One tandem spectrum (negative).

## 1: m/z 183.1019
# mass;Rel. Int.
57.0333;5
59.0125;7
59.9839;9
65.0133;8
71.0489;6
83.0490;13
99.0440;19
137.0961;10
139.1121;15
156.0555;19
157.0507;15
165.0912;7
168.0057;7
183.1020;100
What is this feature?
Mass differences fit H2O to 165.0912, CO2 to 139.1121, CH2O2 to 137.0961. No confident formula. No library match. Collision energy 27.5.

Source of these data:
Source given for the study: Cucurbita moschata
Instrument: Q Exactive
Study: Reference metabolome of Cucurbita moschata, several tissues, redundant spectra removed
